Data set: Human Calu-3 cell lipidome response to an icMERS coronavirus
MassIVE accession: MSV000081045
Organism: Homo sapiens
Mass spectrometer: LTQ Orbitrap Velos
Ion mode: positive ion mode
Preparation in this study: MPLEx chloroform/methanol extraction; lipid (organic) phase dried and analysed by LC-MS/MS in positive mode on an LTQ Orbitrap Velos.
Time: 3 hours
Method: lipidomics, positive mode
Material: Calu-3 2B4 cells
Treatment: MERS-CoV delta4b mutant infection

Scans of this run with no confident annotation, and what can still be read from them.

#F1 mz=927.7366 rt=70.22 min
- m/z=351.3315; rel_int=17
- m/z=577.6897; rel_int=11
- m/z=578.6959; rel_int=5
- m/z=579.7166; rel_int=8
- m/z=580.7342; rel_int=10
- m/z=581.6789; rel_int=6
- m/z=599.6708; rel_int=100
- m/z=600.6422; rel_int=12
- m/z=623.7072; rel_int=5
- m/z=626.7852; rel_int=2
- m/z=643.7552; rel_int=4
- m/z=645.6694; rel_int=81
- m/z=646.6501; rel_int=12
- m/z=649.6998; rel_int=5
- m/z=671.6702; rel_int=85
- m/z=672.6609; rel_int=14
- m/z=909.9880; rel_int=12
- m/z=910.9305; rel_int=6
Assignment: The ion is C59H100NaO6+. This scan alone may not settle the call.

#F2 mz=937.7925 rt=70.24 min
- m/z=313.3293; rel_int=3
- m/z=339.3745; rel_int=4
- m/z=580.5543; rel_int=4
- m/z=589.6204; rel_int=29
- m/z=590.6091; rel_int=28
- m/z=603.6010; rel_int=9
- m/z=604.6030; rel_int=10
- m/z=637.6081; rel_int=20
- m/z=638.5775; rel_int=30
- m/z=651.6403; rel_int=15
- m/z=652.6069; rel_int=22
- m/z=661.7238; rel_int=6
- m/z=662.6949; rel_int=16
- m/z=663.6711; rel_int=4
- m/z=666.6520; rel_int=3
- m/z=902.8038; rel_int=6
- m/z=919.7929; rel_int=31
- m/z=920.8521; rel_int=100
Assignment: Best ion formula, uncertain: C59H105N2O6+. This ion alone may not settle the call.

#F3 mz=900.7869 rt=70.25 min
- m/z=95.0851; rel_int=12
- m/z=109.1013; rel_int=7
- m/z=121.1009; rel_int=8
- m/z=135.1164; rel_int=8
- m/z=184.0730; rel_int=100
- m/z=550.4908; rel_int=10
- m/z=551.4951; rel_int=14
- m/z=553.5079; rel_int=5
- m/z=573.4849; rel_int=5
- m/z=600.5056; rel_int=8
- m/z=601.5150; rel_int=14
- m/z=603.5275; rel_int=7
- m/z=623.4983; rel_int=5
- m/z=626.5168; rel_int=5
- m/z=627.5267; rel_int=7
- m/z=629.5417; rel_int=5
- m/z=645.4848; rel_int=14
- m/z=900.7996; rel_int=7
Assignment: Low-mass fragments fit 135.1164 C10H15+, 121.1009 C9H13+, 109.1013 C8H13+, 95.0851 C7H11+.

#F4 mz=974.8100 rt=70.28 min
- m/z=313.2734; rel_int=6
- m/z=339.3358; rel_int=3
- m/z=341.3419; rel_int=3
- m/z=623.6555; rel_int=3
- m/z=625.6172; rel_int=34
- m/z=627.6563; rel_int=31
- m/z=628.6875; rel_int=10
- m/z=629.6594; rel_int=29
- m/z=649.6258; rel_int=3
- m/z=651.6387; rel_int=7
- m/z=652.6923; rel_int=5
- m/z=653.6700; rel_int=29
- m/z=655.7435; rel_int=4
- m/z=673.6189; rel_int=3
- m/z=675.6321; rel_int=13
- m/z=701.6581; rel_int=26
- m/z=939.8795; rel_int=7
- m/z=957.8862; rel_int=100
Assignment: Best ion formula, uncertain: C63H108NO6+. Likely class: Glycerolipids.
Peaks:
- 313.2734: C19H37O3+
- 625.6172: C43H79NO+•
- 629.6594: C44H85O+
- 675.6321: C47H81NO+•
- 701.6581: C50H85O+

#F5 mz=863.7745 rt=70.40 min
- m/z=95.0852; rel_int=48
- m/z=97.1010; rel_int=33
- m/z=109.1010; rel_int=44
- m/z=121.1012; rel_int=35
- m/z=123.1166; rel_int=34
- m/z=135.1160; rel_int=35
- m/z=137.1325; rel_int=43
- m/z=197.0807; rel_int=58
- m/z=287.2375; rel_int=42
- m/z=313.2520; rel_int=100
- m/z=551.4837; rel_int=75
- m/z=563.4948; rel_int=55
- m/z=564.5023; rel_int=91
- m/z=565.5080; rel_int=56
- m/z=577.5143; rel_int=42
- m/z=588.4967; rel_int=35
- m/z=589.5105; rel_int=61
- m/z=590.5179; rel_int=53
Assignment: Low-mass fragments fit 137.1325 C10H17+, 135.1160 C10H15+, 123.1166 C9H15+, 121.1012 C9H13+, 109.1010 C8H13+, 97.1010 C7H13+, 95.0852 C7H11+.

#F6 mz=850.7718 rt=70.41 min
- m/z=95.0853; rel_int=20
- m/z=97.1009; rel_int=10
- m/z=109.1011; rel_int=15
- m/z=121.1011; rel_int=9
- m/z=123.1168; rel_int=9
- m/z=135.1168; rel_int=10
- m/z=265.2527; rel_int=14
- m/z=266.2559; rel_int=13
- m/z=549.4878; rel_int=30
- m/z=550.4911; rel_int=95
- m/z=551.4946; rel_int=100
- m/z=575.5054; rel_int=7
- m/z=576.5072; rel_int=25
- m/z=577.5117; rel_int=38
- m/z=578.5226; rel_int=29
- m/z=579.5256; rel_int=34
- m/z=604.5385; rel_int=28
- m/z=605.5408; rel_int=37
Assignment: Best ion formula, uncertain: C53H102NO6+. The selected precursor is its M+2 isotope peak.

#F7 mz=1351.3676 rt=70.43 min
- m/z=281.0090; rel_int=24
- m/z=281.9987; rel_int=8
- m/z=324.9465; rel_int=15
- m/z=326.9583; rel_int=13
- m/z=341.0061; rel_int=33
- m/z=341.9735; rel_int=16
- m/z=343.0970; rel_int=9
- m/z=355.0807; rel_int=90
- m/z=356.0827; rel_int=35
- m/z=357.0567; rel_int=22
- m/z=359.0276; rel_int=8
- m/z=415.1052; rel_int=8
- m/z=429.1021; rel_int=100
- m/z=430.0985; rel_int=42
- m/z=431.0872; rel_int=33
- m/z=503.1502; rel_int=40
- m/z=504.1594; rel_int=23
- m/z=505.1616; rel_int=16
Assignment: Likely siloxane background ion. This scan alone may not settle the call.

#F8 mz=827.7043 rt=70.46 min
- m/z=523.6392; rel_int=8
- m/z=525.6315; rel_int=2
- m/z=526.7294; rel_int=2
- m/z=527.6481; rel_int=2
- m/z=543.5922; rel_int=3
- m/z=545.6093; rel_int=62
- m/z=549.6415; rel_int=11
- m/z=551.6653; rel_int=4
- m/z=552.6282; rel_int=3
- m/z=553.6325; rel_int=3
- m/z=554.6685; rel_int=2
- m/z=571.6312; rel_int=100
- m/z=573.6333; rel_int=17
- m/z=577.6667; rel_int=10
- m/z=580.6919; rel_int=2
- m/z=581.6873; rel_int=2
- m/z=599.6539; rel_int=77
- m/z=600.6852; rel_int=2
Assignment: The ion is C51H96NaO6+. This scan alone may not settle the call.

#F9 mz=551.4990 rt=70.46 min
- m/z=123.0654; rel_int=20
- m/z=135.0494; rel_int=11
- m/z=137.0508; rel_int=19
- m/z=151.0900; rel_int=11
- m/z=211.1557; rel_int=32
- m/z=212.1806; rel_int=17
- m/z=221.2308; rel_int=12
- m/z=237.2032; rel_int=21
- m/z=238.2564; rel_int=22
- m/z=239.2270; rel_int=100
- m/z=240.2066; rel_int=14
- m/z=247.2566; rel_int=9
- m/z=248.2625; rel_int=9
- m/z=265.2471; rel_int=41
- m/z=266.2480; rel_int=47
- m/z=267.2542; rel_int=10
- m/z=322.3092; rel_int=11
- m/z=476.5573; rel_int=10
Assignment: Best ion formula, uncertain: C35H67O4+. This scan alone may not settle the call.

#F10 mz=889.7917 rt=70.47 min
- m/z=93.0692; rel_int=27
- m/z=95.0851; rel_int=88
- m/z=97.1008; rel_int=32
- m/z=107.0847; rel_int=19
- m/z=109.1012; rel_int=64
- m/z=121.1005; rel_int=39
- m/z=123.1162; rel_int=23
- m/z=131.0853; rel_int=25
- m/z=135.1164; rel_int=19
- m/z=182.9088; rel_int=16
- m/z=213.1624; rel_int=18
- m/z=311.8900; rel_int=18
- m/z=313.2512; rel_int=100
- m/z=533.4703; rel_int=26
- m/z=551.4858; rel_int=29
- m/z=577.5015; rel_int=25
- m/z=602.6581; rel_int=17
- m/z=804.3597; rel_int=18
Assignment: Low-mass fragments fit 135.1164 C10H15+, 131.0853 C10H11+, 123.1162 C9H15+, 121.1005 C9H13+, 109.1012 C8H13+, 107.0847 C8H11+, 97.1008 C7H13+, 95.0851 C7H11+, 93.0692 C7H9+.

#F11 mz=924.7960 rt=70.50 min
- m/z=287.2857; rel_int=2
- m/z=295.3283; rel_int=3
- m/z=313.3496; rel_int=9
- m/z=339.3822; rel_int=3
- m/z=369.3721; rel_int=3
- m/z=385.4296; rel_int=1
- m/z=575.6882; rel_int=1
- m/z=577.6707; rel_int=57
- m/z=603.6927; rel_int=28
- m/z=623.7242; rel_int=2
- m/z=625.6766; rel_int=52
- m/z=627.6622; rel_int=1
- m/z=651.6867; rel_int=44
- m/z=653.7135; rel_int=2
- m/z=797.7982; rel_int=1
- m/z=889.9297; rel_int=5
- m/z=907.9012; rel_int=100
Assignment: Best ion formula, uncertain: C59H106NO6+.

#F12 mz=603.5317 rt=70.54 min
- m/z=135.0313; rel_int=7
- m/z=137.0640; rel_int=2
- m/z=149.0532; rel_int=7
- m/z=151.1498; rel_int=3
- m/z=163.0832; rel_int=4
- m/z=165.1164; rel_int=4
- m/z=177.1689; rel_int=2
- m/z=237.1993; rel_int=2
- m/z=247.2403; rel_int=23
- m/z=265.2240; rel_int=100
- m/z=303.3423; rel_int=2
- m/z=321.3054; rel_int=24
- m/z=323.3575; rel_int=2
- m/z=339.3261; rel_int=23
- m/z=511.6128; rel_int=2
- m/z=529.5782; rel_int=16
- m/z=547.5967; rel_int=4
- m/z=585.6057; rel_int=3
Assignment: The ion is C39H71O4+. This scan alone may not settle the call.

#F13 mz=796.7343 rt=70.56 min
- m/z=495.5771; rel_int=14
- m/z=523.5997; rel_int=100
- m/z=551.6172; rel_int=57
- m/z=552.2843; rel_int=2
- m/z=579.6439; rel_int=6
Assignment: The ion is C49H98NO6+. This scan alone may not settle the call.

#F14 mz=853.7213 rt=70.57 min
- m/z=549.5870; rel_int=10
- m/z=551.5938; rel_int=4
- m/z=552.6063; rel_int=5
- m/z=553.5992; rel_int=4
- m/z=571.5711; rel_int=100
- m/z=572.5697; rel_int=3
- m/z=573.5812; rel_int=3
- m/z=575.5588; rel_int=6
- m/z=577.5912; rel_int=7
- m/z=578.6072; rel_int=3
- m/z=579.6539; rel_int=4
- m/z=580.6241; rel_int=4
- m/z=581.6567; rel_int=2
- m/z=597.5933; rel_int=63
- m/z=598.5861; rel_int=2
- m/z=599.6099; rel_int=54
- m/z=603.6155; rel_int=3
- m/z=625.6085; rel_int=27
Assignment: The ion is C53H98NaO6+. This scan alone may not settle the call.

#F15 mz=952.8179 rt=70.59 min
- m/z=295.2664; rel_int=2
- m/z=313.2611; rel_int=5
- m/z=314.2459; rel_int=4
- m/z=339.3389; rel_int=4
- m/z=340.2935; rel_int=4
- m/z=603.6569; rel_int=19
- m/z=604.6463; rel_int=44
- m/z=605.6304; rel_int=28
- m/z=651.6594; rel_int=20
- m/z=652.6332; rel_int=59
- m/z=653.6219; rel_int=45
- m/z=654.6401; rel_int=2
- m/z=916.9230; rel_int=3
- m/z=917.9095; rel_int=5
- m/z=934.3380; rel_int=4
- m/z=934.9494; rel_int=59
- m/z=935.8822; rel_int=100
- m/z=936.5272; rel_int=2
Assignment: Best ion formula, uncertain: C61H108NO6+. The selected precursor is its M+2 isotope peak.

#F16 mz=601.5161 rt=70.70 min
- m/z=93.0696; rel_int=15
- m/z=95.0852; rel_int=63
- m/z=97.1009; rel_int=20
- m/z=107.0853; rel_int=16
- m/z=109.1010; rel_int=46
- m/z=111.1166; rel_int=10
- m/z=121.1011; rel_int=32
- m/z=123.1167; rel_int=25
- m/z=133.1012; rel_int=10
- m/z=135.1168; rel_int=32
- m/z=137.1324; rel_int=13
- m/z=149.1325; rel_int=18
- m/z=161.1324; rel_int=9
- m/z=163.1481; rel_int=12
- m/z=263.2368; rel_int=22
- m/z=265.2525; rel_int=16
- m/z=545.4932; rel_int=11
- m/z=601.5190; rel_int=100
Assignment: Best ion formula, uncertain: C39H69O4+.
Peaks:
- 93.0696: C7H9+
- 95.0852: C7H11+
- 97.1009: C7H13+
- 107.0853: C8H11+
- 109.1010: C8H13+
- 111.1166: C8H15+
- 121.1011: C9H13+
- 123.1167: C9H15+
- 133.1012: C10H13+
- 135.1168: C10H15+
- 137.1324: C10H17+
- 149.1325: C11H17+
- 161.1324: C12H17+
- 163.1481: C12H19+
- 263.2368: C18H31O+
- 265.2525: C18H33O+
- 545.4932: C36H65O3+ loss of C3H4O
- 601.5190: precursor

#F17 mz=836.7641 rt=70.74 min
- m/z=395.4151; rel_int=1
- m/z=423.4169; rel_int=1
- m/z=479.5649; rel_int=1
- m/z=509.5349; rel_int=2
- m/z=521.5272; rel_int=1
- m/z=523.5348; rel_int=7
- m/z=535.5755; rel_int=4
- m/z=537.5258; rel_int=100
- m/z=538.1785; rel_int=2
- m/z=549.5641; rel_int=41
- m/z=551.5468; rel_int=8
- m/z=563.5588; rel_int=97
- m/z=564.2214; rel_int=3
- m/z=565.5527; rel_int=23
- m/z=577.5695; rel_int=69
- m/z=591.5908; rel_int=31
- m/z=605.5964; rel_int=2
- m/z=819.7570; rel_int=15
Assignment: Best ion formula, uncertain: C52H102NO6+. This scan alone may not settle the call.

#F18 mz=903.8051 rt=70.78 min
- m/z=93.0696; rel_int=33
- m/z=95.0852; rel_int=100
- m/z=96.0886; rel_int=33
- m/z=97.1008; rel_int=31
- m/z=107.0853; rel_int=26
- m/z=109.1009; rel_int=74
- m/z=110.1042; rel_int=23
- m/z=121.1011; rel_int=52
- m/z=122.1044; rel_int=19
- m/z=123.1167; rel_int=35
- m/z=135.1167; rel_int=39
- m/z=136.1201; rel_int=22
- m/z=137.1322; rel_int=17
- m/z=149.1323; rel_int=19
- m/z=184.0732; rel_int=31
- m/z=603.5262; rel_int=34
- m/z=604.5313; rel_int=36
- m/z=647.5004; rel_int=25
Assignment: Low-mass fragments fit 149.1323 C11H17+, 137.1322 C10H17+, 135.1167 C10H15+, 123.1167 C9H15+, 121.1011 C9H13+, 109.1009 C8H13+, 107.0853 C8H11+, 97.1008 C7H13+, 95.0852 C7H11+, 93.0696 C7H9+. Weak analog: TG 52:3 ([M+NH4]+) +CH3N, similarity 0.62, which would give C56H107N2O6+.

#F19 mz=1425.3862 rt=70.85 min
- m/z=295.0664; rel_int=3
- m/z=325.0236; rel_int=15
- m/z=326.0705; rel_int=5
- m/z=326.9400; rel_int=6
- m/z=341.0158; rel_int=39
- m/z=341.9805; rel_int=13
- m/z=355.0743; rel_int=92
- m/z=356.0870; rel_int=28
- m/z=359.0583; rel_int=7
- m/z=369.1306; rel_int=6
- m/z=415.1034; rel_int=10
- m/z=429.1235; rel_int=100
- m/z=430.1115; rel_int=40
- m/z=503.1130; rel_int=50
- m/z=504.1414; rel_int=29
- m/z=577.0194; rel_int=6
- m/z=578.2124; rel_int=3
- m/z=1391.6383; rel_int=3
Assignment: Likely siloxane background ion. This scan alone may not settle the call.

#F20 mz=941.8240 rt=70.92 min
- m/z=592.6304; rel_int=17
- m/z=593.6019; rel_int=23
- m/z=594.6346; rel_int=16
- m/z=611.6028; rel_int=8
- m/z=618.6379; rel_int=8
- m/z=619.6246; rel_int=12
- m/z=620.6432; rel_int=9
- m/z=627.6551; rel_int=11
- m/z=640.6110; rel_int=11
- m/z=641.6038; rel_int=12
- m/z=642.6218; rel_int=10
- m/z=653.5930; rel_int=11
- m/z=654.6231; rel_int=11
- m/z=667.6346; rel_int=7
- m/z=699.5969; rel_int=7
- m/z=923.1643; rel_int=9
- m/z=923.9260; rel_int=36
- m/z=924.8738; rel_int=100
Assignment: Best ion formula, uncertain: C59H109N2O6+. This ion alone may not settle the call.

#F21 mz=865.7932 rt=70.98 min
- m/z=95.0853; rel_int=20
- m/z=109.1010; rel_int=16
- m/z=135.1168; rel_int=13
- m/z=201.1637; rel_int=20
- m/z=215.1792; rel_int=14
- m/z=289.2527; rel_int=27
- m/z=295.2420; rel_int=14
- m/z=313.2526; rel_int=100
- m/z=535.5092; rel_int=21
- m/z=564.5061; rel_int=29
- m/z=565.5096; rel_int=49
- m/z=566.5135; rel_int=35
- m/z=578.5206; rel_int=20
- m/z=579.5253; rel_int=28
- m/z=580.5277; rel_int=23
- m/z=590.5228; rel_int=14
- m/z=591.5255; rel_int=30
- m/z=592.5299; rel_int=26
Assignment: Best ion formula, uncertain: C53H105N2O6+. This ion alone may not settle the call.
Peaks:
- 95.0853: C7H11+
- 109.1010: C8H13+
- 135.1168: C10H15+
- 201.1637: C15H21+
- 215.1792: C16H23+
- 289.2527: C20H33O+
- 295.2420: C22H31+
- 313.2526: C22H33O+
- 535.5092: C35H67O3+
- 566.5135: C35H68NO4+
- 580.5277: C36H70NO4+
- 592.5299: C37H70NO4+

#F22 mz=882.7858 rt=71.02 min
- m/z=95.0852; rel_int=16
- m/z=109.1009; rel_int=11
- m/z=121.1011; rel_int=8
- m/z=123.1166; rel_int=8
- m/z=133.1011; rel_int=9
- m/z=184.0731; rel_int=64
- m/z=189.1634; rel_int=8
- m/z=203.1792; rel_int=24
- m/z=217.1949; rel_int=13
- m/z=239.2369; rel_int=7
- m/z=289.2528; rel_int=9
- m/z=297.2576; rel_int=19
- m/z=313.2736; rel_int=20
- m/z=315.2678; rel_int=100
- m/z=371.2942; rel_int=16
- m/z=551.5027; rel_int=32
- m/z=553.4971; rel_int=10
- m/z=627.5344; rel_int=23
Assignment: Low-mass fragments fit 133.1011 C10H13+, 123.1166 C9H15+, 121.1011 C9H13+, 109.1009 C8H13+, 95.0852 C7H11+.

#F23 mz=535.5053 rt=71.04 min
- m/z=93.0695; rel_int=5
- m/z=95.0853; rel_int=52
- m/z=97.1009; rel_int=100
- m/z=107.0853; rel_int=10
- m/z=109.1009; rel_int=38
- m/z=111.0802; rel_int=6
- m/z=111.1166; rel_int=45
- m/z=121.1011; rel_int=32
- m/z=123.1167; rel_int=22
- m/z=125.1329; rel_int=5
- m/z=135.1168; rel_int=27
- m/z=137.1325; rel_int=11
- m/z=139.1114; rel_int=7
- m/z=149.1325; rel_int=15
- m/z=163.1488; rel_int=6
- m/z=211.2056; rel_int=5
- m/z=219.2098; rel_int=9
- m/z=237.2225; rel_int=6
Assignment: Best ion formula, uncertain: C35H67O3+.
Peaks:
- 93.0695: C7H9+
- 95.0853: C7H11+
- 97.1009: C7H13+
- 107.0853: C8H11+
- 109.1009: C8H13+
- 111.0802: C7H11O+
- 111.1166: C8H15+
- 121.1011: C9H13+
- 123.1167: C9H15+
- 125.1329: C9H17+
- 135.1168: C10H15+
- 137.1325: C10H17+
- 139.1114: C9H15O+
- 149.1325: C11H17+
- 163.1488: C12H19+
- 211.2056: C14H27O+
- 219.2098: C16H27+

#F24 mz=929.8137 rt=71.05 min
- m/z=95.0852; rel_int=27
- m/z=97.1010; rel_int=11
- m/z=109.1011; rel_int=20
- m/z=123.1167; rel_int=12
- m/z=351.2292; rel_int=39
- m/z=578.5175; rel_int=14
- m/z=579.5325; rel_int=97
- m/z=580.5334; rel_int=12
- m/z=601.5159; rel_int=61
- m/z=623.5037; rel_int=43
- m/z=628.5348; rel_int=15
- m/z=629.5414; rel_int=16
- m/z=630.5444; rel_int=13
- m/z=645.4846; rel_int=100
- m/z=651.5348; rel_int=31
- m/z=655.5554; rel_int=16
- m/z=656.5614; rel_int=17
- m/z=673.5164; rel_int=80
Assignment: Low-mass fragments fit 123.1167 C9H15+, 109.1011 C8H13+, 97.1010 C7H13+, 95.0852 C7H11+.

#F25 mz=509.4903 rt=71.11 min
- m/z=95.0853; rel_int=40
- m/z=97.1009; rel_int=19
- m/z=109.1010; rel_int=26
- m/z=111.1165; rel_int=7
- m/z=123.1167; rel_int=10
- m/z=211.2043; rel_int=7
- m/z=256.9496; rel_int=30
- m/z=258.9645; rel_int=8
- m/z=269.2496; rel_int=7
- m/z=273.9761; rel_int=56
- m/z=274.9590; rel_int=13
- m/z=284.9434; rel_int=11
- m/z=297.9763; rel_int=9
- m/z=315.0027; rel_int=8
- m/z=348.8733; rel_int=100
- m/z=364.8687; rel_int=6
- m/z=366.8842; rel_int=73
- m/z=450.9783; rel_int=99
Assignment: Low-mass fragments fit 123.1167 C9H15+, 111.1165 C8H15+, 109.1010 C8H13+, 97.1009 C7H13+, 95.0853 C7H11+.
